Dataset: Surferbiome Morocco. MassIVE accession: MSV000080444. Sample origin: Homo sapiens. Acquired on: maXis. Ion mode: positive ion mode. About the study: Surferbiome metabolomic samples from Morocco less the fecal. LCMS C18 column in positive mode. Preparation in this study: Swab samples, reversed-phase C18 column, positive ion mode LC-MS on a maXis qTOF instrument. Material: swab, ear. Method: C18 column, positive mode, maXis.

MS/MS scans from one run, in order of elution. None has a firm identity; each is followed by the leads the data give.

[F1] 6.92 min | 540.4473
x 75.0459 | rel 12 | id C3H7O2+
x 85.0681 | rel 10
x 89.0605 | rel 8
x 103.0399 | rel 6 | id C4H7O3+
x 105.0742 | rel 6
x 107.0883 | rel 9
x 109.0689 | rel 6
x 109.1038 | rel 7 | id C8H13+
x 113.1348 | rel 6 | id C8H17+
x 125.0955 | rel 8 | id C8H13O+
x 127.1501 | rel 7 | id C9H19+
x 133.0885 | rel 27
x 139.1144 | rel 13 | id C9H15O+
x 159.1038 | rel 7 | id C8H15O3+
x 177.1124 | rel 15
x 221.1385 | rel 8
x 243.1604 | rel 18 | id C13H23O4+
x 327.2049 | rel 15 | id C14H31O8+
x 523.4214 | rel 55 | id C28H59O8+ (loss of NH3)
x 524.4232 | rel 31 | id C27H58NO8+ (loss of CH4)
x 525.4257 | rel 9
x 540.4485 | rel 100 | id C28H62NO8+ precursor
Interpretation: Tentative composition C28H62NO8+. This spectrum alone may not be enough to confirm it.

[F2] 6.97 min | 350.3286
x 85.1008 | rel 8 | id C6H13+
x 89.0603 | rel 12
x 99.1192 | rel 13 | id C7H15+
x 107.0708 | rel 12 | id C4H11O3+
x 111.1154 | rel 6
x 133.0856 | rel 19
x 147.0858 | rel 6
x 149.1337 | rel 14 | id C11H17+
x 151.0983 | rel 90 | id C6H15O4+ (loss of C13H29N)
x 151.1491 | rel 5 | id C11H19+ (loss of C8H25NO4)
x 157.0912 | rel 7
x 227.2406 | rel 6
x 229.1564 | rel 6
x 230.1565 | rel 6
x 256.2169 | rel 5
x 287.2818 | rel 6
x 331.2683 | rel 15
x 332.2215 | rel 6
x 332.2676 | rel 8
x 333.3022 | rel 100 | id C19H41O4+ (loss of NH3)
x 334.3039 | rel 24
x 335.3146 | rel 6
Interpretation: [M+NH4]+ of C19H40O4; a weak lead is 2-[2-(2-tridecoxyethoxy)ethoxy]ethanol, CCCCCCCCCCCCCOCCOCCOCCO or something close to it.
Structure candidates for C19H40O4 [M+NH4]+, most likely first: 2-[2-(2-tridecoxyethoxy)ethoxy]ethanol, CCCCCCCCCCCCCOCCOCCOCCO, p=0.69; other, p=0.31

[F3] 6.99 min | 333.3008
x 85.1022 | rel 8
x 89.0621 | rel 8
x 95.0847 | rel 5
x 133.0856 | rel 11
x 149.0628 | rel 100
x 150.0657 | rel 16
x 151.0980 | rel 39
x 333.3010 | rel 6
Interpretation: Tentative composition C19H41O4+. A better scan would help confirm this. Some main peaks are unassigned, so the spectrum may be mixed.

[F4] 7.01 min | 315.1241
x 105.0365 | rel 15
x 149.0623 | rel 100 | id C9H9O2+ (loss of C9H10O3)
x 149.0862 | rel 6
x 150.0650 | rel 14
x 251.2030 | rel 4
Interpretation: C18H19O5+; most likely C18H18O5 as [M+H]+. No structure assigned. A better scan would help confirm this.
Structure candidates for C18H18O5 [M+H]+, most likely first: Diethylene glycol dibenzoate, O=C(OCCOCCOC(=O)c1ccccc1)c1ccccc1, p=0.26; other, p=0.74

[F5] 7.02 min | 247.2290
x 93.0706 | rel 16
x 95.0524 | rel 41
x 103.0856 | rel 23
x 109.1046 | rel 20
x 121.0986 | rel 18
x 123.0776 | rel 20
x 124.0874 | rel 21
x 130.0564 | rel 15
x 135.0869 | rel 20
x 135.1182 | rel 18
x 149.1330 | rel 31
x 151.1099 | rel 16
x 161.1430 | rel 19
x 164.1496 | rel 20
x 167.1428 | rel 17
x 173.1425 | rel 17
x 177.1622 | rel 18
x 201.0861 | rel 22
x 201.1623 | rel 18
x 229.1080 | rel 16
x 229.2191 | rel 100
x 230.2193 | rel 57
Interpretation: Tentative composition C14H31O3+. Some main peaks are unassigned, so the spectrum may be mixed.

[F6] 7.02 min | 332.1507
x 105.0348 | rel 9 | id C7H5O+
x 149.0621 | rel 100 | id C9H9O2+ (loss of C9H13NO3)
x 150.0662 | rel 11
x 151.0665 | rel 5
x 151.0988 | rel 15 | id C6H15O4+ (loss of C12H7NO)
x 281.2526 | rel 6
Interpretation: Likely Diethylene glycol dibenzoate, O=C(OCCOCCOC(=O)c1ccccc1)c1ccccc1 or a close isomer (C18H18O5, [M+NH4]+). Likely class: Benzene and substituted derivatives.
Structure candidates for C18H18O5 [M+NH4]+, most likely first: Diethylene glycol dibenzoate, O=C(OCCOCCOC(=O)c1ccccc1)c1ccccc1, p=0.45; other, p=0.55

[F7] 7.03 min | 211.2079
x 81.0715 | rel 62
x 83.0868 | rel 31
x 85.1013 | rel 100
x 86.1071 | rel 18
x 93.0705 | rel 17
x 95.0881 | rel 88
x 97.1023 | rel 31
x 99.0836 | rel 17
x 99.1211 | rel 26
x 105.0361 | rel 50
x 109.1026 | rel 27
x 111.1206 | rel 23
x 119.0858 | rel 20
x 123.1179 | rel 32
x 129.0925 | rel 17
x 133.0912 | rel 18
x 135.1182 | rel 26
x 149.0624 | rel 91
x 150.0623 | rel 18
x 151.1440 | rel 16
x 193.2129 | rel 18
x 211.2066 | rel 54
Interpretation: Tentative composition C14H27O+. Some main peaks are unassigned, so the spectrum may be mixed.

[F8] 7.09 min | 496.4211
x 81.0802 | rel 12
x 86.1048 | rel 11
x 89.0639 | rel 22
x 103.0432 | rel 11
x 111.1204 | rel 11
x 129.0587 | rel 15
x 133.0904 | rel 37
x 175.1098 | rel 11
x 177.1139 | rel 22
x 195.1281 | rel 13
x 221.1481 | rel 12
x 252.2012 | rel 11
x 283.1756 | rel 46 | id C12H27O7+
x 345.2079 | rel 12
x 457.3351 | rel 13
x 479.3956 | rel 100 | id C26H55O7+ (loss of NH3)
x 480.3964 | rel 33
x 481.4072 | rel 12
x 482.3775 | rel 12
x 494.3317 | rel 16
x 494.3939 | rel 14
x 496.4227 | rel 68 | id C26H58NO7+ precursor
Interpretation: Tentative composition C26H58NO7+. A better scan would help confirm this.

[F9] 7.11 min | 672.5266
x 89.0628 | rel 8
x 117.0926 | rel 8 | id C6H13O2+
x 127.1509 | rel 6 | id C9H19+
x 133.0896 | rel 21
x 145.1022 | rel 7 | id C11H13+
x 161.0800 | rel 4
x 163.0761 | rel 9 | id C10H11O2+
x 177.1143 | rel 7 | id C8H17O4+
x 178.1203 | rel 5
x 179.1283 | rel 5 | id C8H19O4+
x 197.2259 | rel 13 | id C14H29+
x 233.1517 | rel 4
x 285.2874 | rel 4
x 352.2200 | rel 4
x 397.2796 | rel 4 | id C19H41O8+
x 459.2855 | rel 4 | id C20H43O11+
x 655.4971 | rel 7
x 656.5092 | rel 5
x 656.5148 | rel 4
x 669.3444 | rel 5
x 669.5216 | rel 5
x 672.5253 | rel 100 | id C34H74NO11+ precursor
Interpretation: Tentative composition C34H74NO11+. This spectrum alone may not be enough to confirm it.

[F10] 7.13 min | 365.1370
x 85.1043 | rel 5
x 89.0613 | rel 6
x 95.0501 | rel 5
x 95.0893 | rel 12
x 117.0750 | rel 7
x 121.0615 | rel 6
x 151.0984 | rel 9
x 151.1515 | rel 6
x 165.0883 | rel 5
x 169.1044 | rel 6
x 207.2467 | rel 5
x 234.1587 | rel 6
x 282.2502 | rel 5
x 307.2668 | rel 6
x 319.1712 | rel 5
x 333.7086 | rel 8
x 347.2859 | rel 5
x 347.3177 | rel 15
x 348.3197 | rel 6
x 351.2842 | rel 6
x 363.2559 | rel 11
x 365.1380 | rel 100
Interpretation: Ion formula C20H22NaO5+; adduct and structure open. Another ion of the same compound would help confirm this.

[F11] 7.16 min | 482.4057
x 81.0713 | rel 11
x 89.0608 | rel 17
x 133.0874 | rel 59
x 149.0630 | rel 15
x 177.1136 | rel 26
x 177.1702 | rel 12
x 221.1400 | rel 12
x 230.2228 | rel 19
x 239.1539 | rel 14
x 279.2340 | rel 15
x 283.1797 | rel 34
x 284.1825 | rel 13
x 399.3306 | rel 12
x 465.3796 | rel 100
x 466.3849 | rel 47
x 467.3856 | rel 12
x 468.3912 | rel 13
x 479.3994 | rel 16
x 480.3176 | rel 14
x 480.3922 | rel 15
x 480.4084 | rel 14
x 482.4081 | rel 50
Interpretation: Tentative composition C25H56NO7+. A better scan would help confirm this.

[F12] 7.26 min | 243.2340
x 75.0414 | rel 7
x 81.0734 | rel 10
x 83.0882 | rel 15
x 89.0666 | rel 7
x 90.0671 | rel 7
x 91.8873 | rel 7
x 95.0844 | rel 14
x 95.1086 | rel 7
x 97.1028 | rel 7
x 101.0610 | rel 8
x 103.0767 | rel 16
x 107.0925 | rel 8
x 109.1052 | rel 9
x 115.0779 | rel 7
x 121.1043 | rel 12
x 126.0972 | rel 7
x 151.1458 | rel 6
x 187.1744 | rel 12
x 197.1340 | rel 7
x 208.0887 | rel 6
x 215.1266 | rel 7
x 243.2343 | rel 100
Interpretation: Ion formula C15H31O2+; adduct and structure open.

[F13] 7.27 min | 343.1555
x 90.0558 | rel 5
x 93.0694 | rel 6 | id C7H9+
x 98.1096 | rel 5
x 105.0351 | rel 26 | id C7H5O+
x 105.0525 | rel 6
x 106.0382 | rel 5
x 141.1322 | rel 8
x 145.0914 | rel 6
x 151.1489 | rel 7
x 161.1311 | rel 8
x 163.0778 | rel 100 | id C10H11O2+ (loss of C10H12O3)
x 163.1510 | rel 6 | id C12H19+ (loss of C8H4O5)
x 163.2136 | rel 6
x 164.0776 | rel 7
x 210.0028 | rel 6
x 254.1991 | rel 6
x 263.2387 | rel 13
x 264.2754 | rel 6
x 265.2549 | rel 8
x 301.2143 | rel 9
x 309.2817 | rel 19
x 321.1448 | rel 5
Interpretation: Tentatively Di(propylene glycol) dibenzoate, CC(COCC(C)OC(=O)c1ccccc1)OC(=O)c1ccccc1 (C20H22O5, [M+H]+).
Structure candidates for C20H22O5 [M+H]+, most likely first: Di(propylene glycol) dibenzoate, CC(COCC(C)OC(=O)c1ccccc1)OC(=O)c1ccccc1, p=0.55; 2-(2-benzoyloxypropoxy)propyl benzoate, CC(COC(=O)c1ccccc1)OCC(C)OC(=O)c1ccccc1, p=0.07; 3-(3-benzoyloxypropoxy)propyl benzoate, O=C(OCCCOCCCOC(=O)c1ccccc1)c1ccccc1, p=0.06; other, p=0.32

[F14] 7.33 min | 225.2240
x 76.9807 | rel 13
x 81.0702 | rel 20 | id C6H9+ (loss of C9H20O)
x 81.0927 | rel 11
x 83.0860 | rel 21 | id C6H11+ (loss of C9H18O)
x 85.0658 | rel 38 | id C5H9O+ (loss of C10H20)
x 85.1041 | rel 24
x 95.0863 | rel 100 | id C7H11+ (loss of C8H18O)
x 97.0649 | rel 13 | id C6H9O+ (loss of C9H20)
x 97.1080 | rel 11
x 99.0828 | rel 12 | id C6H11O+ (loss of C9H18)
x 99.1177 | rel 24 | id C7H15+ (loss of C8H14O)
x 109.1021 | rel 57 | id C8H13+ (loss of C7H16O)
x 110.1024 | rel 13
x 123.1204 | rel 33
x 124.1207 | rel 12
x 125.1326 | rel 21 | id C9H17+ (loss of C6H12O)
x 127.1172 | rel 15
x 137.1003 | rel 14
x 163.1502 | rel 11 | id C12H19+ (loss of C3H10O)
x 165.1673 | rel 11
x 185.0425 | rel 12
x 225.2268 | rel 32
Interpretation: Tentative composition C15H29O+.

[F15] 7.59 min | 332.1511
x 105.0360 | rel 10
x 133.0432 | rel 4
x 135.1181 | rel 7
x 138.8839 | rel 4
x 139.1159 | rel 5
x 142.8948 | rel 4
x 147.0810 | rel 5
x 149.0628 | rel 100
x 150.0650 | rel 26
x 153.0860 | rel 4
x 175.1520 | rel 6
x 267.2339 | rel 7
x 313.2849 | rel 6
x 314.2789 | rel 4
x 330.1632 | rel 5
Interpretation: Tentative composition C18H22NO5+. A better scan would help confirm this. Some main peaks are unassigned, so the spectrum may be mixed.
